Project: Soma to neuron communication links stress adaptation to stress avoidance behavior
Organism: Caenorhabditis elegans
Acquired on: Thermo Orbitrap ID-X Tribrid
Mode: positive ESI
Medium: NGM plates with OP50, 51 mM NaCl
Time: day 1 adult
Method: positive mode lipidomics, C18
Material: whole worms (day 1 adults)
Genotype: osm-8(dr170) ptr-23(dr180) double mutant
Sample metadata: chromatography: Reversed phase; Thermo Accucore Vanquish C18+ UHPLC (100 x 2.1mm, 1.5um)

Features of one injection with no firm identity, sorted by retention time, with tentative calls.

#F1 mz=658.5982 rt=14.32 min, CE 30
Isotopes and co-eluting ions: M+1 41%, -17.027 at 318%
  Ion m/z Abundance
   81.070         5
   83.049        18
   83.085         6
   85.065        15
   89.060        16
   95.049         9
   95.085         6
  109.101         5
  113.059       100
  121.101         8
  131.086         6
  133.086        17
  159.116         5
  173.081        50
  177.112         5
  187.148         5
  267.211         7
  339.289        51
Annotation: Small ions: 173.081 C8H13O4+, 133.086 C6H13O3+, 131.086 C10H11+, 113.059 C6H9O2+, 95.085 C7H11+, 95.049 C6H7O+, 89.060 C4H9O2+, 85.065 C5H9O+, 83.085 C6H11+, 83.049 C5H7O+, 81.070 C6H9+. Often a marker: 133.086 (polyethylene glycol unit), 89.060 (polyethylene glycol unit); isomers are possible.

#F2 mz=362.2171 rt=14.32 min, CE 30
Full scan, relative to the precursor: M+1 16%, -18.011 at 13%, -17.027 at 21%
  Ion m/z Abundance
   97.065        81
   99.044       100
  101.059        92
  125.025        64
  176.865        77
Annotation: Ion formula probably C17H32NO7+. A better scan would help confirm this. Estimated probability 0.89.
Peaks:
- 97.065 C6H9O+
- 99.044 C5H7O2+
- 101.059 C5H9O2+

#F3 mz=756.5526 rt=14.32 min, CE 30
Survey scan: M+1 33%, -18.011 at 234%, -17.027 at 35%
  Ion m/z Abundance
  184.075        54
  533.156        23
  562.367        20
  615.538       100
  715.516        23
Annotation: Ion formula probably C42H79NO8P+.

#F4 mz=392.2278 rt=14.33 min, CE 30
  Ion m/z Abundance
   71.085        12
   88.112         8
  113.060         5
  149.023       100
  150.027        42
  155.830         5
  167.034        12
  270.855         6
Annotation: Ion formula probably C18H34NO8+. This spectrum alone may not be enough to confirm it. Estimated probability 0.65. The spectrum may be mixed.
Peaks:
- 71.085 C5H11+
- 88.112 C5H14N+
- 113.060 C6H9O2+
- 149.023 C8H5O3+
- 167.034 C8H7O4+

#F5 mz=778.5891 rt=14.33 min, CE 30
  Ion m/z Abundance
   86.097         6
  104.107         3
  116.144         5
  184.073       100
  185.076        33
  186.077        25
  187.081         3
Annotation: Tentatively the lipid PC 34:1;O (C42H82NO9P, [M+H]+). What was isolated is the M+2 isotope of that ion. Estimated probability 0.50. The spectrum may be mixed.

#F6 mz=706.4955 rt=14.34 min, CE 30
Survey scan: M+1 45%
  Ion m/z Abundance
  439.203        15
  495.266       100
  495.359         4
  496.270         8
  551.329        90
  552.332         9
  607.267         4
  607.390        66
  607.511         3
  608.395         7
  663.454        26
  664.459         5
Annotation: Candidate ion formulas, none certain: C44H69NO4P+ 0.43.

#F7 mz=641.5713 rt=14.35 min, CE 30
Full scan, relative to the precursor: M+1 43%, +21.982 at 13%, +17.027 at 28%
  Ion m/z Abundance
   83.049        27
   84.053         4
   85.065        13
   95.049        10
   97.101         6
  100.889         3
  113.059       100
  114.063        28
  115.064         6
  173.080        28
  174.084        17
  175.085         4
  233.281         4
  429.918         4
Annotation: Ion formula probably C39H77O6+. Estimated probability 0.61.
Peaks:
- 83.049 C5H7O+
- 85.065 C5H9O+
- 95.049 C6H7O+
- 97.101 C7H13+
- 113.059 C6H9O2+
- 173.080 C8H13O4+

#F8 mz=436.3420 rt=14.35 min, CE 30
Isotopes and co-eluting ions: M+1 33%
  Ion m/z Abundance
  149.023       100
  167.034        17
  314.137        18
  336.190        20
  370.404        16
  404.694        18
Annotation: Ion formula probably C26H46NO4+. Estimated probability 0.72.
Peaks:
- 149.023 C8H5O3+
- 167.034 C8H7O4+
Ranked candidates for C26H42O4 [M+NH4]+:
- 0.15 Dinonyl phthalate, CCCCCCCCCOC(=O)c1ccccc1C(=O)OCCCCCCCCC
- 0.04 bis(2-ethylheptyl) benzene-1,2-dicarboxylate, CCCCCC(CC)COC(=O)c1ccccc1C(=O)OCC(CC)CCCCC
- 0.04 2-octadecoxycarbonylbenzoic acid, CCCCCCCCCCCCCCCCCCOC(=O)c1ccccc1C(=O)O
- 0.04 Octyl decyl phthalate, CCCCCCCCCCOC(=O)c1ccccc1C(=O)OCCCCCCCC
- 0.73 none of these
